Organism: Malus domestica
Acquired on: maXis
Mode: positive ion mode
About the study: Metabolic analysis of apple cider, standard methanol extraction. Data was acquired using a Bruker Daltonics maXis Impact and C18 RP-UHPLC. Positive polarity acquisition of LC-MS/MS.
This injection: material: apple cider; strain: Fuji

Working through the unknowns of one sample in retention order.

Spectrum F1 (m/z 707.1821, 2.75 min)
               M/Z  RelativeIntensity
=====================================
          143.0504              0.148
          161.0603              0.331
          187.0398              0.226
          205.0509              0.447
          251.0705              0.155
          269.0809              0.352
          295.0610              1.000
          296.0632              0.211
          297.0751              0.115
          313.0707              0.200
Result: Tentative composition C32H35O18+.
Assigned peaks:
  313.0707 C17H13O6+
  295.0610 C17H11O5+
  269.0809 C16H13O4+
  251.0705 C16H11O3+
  205.0509 C11H9O4+
  187.0398 C11H7O3+
  161.0603 C10H9O2+
  143.0504 C10H7O+

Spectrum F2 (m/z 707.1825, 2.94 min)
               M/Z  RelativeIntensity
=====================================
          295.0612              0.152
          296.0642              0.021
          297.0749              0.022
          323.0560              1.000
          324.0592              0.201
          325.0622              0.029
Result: Tentative composition C32H35O18+.
Assigned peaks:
  323.0560 C18H11O6+
  295.0612 C17H11O5+

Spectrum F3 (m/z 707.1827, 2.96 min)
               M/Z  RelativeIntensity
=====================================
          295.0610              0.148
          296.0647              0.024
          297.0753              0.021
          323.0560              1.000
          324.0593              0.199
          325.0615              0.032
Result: Tentative composition C32H35O18+.
Assigned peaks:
  323.0560 C18H11O6+
  295.0610 C17H11O5+

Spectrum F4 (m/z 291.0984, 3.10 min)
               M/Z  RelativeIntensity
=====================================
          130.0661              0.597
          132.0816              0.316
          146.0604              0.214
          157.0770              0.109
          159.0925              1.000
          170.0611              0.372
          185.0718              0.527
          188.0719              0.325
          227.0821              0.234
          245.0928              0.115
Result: [M+H]+ of C14H14N2O5; best candidate, uncertain: Malonyltryptophan, O=C(O)CC(=O)NC(Cc1c[nH]c2ccccc12)C(=O)O. Likely class: Carboxylic acids and derivatives.
Ranked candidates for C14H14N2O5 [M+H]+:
  Malonyltryptophan, O=C(O)CC(=O)NC(Cc1c[nH]c2ccccc12)C(=O)O 66%
  something else 34%
Assigned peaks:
  245.0928 C13H13N2O3+ (loss of CH2O2)
  227.0821 C13H11N2O2+ (loss of CH2O2 + H2O)
  188.0719 C11H10NO2+
  185.0718 C11H9N2O+
  170.0611 C11H8NO+
  159.0925 C10H11N2+
  157.0770 C10H9N2+
  146.0604 C9H8NO+
  132.0816 C9H10N+
  130.0661 C9H8N+

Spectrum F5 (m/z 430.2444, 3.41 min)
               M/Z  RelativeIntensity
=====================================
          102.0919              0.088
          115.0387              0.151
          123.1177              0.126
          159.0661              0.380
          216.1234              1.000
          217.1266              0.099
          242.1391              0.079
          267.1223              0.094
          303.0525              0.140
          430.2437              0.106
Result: [M+H]+ of C21H35NO8, probably COC(=O)CCC(=O)OCCN1C(C)(C)CC(OC(=O)CCC(=O)OC)CC1(C)C. Likely class: Carboxylic acids and derivatives.
Ranked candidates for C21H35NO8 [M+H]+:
  COC(=O)CCC(=O)OCCN1C(C)(C)CC(OC(=O)CCC(=O)OC)CC1(C)C 77%
  something else 23%
Assigned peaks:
  430.2437 C21H36NO8+ (precursor)
  242.1391 C12H20NO4+
  216.1234 C10H18NO4+
  159.0661 C7H11O4+ from *CCOC(=O)CCC(=O)OC
  123.1177 C9H15+
  115.0387 C5H7O3+ from *C(=O)CCC(=O)OC
  102.0919 C5H12NO+

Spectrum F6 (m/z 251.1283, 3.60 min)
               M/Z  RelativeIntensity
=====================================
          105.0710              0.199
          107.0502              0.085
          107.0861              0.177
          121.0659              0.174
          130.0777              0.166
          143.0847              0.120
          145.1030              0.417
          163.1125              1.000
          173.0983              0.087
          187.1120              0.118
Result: Likely formula C14H18O4 ([M+H]+, ion C14H19O4+).
Assigned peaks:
  187.1120 C13H15O+ (loss of CH2O2 + H2O)
  163.1125 C11H15O+ (loss of C3H4O3)
  145.1030 C11H13+
  130.0777 C10H10+•
  121.0659 C8H9O+
  107.0861 C8H11+
  107.0502 C7H7O+
  105.0710 C8H9+

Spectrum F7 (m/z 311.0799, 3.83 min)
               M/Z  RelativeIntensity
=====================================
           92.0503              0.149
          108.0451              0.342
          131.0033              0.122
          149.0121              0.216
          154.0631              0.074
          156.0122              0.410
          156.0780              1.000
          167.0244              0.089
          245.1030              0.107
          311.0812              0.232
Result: [M+H]+ of C12H14N4O4S, probably Sulfadimethoxine, COc1cc(NS(=O)(=O)c2ccc(N)cc2)nc(OC)n1. Likely class: Benzene and substituted derivatives.
Ranked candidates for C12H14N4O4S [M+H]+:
  Sulfadimethoxine, COc1cc(NS(=O)(=O)c2ccc(N)cc2)nc(OC)n1 77%
  sulphamoprine, COc1cc(OC)nc(NS(=O)(=O)c2ccc(N)cc2)n1 9%
  Sulfadoxine, COc1ncnc(NS(=O)(=O)c2ccc(N)cc2)c1OC 5%
  something else 9%
Assigned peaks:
  311.0812 C12H15N4O4S+ (precursor)
  156.0780 C6H10N3O2+ from *Nc1cc(OC)nc(OC)n1
  156.0122 C6H6NO2S+ from *S(=O)(=O)c1ccc(N)cc1
  108.0451 C6H6NO+
  92.0503 C6H6N+ from *c1ccc(N)cc1

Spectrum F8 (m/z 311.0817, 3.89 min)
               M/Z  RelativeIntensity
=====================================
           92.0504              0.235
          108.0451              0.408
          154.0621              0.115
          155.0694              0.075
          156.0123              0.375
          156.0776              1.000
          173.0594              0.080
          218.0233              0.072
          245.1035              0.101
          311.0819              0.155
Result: [M+H]+ of C12H14N4O4S, probably Sulfadimethoxine, COc1cc(NS(=O)(=O)c2ccc(N)cc2)nc(OC)n1. Likely class: Benzene and substituted derivatives.
Ranked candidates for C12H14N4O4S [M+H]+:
  Sulfadimethoxine, COc1cc(NS(=O)(=O)c2ccc(N)cc2)nc(OC)n1 79%
  sulphamoprine, COc1cc(OC)nc(NS(=O)(=O)c2ccc(N)cc2)n1 9%
  Sulfadoxine, COc1ncnc(NS(=O)(=O)c2ccc(N)cc2)c1OC 5%
  something else 7%
Assigned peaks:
  311.0819 C12H15N4O4S+ (precursor)
  245.1035 C12H13N4O2+ (loss of H2O2S)
  218.0233 C6H8N3O4S+ from *S(=O)(=O)Nc1cc(OC)nc(OC)n1
  156.0776 C6H10N3O2+ from *Nc1cc(OC)nc(OC)n1
  156.0123 C6H6NO2S+ from *S(=O)(=O)c1ccc(N)cc1
  154.0621 C6H8N3O2+ from *Nc1cc(OC)nc(OC)n1
  108.0451 C6H6NO+
  92.0504 C6H6N+ from *c1ccc(N)cc1

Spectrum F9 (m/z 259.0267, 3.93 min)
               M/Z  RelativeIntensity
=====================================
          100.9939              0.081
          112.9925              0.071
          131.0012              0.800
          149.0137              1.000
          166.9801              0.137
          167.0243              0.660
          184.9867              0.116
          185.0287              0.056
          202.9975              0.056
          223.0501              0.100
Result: Likely metal adduct ion.

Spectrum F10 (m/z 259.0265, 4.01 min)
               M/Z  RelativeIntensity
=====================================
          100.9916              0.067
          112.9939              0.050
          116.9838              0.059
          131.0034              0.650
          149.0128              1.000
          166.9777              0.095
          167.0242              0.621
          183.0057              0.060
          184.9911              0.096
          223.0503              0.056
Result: Likely metal adduct ion.

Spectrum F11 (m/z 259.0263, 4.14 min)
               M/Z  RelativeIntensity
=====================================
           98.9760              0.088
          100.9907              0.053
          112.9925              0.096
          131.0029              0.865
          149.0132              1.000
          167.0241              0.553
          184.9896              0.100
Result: Likely metal adduct ion.

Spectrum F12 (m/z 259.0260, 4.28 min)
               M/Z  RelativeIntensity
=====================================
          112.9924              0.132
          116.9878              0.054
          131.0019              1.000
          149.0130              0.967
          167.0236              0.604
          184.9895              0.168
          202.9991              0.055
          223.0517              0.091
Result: Likely metal adduct ion.

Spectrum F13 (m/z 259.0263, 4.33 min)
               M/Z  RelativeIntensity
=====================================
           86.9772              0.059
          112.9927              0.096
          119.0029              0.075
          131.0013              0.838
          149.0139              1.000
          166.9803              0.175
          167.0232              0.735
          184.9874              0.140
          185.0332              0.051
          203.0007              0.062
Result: Likely metal adduct ion.

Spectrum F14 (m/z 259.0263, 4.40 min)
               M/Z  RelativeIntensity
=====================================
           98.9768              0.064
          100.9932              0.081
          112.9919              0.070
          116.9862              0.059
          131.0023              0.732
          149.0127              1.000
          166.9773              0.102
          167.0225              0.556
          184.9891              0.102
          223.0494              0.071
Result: Likely metal adduct ion.

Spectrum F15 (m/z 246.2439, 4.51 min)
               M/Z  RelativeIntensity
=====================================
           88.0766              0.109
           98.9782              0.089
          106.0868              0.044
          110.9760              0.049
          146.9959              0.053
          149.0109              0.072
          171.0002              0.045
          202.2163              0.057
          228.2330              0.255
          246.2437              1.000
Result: Composition C14H32NO2+; not identified further.

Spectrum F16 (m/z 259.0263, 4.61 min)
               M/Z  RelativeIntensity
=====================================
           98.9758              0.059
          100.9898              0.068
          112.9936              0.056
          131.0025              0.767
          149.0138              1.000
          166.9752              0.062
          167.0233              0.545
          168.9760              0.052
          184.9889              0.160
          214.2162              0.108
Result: Likely metal adduct ion.

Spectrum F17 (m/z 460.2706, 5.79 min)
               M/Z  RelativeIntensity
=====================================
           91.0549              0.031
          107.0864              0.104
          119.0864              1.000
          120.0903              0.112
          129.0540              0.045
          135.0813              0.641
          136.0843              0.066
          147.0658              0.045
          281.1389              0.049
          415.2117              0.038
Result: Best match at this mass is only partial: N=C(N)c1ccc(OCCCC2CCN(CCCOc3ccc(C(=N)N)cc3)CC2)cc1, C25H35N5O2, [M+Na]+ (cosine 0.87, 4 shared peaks). No formula scored well. Fragments with one fitting formula: 119.0864 C9H11+, 107.0864 C8H11+.

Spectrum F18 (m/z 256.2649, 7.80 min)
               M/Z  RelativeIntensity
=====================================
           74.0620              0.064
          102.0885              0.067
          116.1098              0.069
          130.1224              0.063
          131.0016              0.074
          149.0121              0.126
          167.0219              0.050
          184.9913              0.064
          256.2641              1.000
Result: Composition C16H34NO+; not identified further. A better scan would help confirm this.

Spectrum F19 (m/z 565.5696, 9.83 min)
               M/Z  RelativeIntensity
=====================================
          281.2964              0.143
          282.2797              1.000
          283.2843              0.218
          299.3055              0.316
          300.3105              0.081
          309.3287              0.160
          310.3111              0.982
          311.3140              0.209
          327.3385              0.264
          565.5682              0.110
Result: Likely N-[2-(hexadecanoylamino)ethyl]octadecanamide, CCCCCCCCCCCCCCCCCC(=O)NCCNC(=O)CCCCCCCCCCCCCCC or a close isomer (C36H72N2O2, [M+H]+). Likely class: Fatty Acyls.
Ranked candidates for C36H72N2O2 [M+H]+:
  N-[2-(hexadecanoylamino)ethyl]octadecanamide, CCCCCCCCCCCCCCCCCC(=O)NCCNC(=O)CCCCCCCCCCCCCCC 73%
  something else 27%
Assigned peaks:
  565.5682 C36H73N2O2+ (precursor)
  327.3385 C20H43N2O+
  310.3111 C20H40NO+
  309.3287 C20H41N2+
  282.2797 C18H36NO+
  281.2964 C18H37N2+

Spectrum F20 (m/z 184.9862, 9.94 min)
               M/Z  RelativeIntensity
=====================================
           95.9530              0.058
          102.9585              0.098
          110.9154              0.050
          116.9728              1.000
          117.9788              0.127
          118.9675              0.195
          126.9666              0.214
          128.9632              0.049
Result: Likely inorganic or metal-containing ion.

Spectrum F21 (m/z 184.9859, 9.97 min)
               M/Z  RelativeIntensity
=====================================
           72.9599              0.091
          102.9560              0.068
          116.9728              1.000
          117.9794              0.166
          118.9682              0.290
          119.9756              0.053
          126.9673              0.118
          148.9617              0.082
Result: Likely inorganic or metal-containing ion.

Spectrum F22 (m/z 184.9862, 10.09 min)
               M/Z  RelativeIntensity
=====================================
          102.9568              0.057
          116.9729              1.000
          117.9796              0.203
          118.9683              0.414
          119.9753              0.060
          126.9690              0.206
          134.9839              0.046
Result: Likely inorganic or metal-containing ion.

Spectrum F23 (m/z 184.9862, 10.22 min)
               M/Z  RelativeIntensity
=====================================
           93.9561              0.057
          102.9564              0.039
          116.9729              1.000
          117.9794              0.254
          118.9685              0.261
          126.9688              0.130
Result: Likely inorganic or metal-containing ion.

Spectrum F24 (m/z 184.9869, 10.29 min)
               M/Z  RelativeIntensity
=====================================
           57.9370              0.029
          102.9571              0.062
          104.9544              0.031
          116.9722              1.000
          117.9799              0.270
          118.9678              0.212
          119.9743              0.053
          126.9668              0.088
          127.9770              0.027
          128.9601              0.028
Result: Likely inorganic or metal-containing ion.

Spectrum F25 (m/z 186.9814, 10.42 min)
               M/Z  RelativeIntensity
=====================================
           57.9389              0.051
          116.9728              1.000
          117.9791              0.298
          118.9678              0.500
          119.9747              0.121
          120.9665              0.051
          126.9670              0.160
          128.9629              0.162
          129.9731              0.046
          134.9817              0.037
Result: Likely inorganic or metal-containing ion.

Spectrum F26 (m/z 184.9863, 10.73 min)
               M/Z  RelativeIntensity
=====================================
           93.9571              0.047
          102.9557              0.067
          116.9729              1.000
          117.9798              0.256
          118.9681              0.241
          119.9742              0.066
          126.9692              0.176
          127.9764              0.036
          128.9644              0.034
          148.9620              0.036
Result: Likely inorganic or metal-containing ion.

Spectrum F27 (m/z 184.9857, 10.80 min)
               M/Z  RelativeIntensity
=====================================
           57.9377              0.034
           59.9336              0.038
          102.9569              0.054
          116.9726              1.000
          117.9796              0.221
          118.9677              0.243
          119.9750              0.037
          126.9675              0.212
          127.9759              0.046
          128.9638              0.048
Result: Likely inorganic or metal-containing ion.

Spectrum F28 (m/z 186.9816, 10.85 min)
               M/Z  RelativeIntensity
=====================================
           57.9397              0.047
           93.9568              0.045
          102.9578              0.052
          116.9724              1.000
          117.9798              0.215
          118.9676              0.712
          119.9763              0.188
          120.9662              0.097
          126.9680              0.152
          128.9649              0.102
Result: Likely inorganic or metal-containing ion.

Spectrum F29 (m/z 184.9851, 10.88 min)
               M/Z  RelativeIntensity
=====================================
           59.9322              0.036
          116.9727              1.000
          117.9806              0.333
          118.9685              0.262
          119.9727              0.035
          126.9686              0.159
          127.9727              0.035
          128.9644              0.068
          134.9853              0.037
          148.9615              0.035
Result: Likely inorganic or metal-containing ion.

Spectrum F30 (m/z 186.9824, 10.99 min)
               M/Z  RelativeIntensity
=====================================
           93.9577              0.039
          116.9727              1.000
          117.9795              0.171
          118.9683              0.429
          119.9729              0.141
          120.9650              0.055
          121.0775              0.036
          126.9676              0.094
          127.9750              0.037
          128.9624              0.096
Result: Likely inorganic or metal-containing ion.

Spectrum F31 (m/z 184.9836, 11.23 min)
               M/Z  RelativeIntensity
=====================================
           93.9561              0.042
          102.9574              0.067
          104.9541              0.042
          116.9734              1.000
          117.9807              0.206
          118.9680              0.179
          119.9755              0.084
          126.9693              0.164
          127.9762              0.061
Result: Likely inorganic or metal-containing ion.

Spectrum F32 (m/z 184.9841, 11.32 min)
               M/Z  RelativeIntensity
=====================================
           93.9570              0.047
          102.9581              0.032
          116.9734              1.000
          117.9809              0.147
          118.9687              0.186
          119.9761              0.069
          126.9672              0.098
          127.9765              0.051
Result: Likely inorganic or metal-containing ion.

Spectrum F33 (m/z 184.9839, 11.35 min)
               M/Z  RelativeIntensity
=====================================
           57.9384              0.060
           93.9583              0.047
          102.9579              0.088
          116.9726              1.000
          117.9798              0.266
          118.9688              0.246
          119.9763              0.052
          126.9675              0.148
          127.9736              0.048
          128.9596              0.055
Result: Likely inorganic or metal-containing ion.

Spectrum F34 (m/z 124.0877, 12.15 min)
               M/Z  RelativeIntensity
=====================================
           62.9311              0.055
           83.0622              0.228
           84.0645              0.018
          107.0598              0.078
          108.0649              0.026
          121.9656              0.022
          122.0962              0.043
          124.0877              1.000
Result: Composition C6H10N3+; not identified further. A better scan would help confirm this.
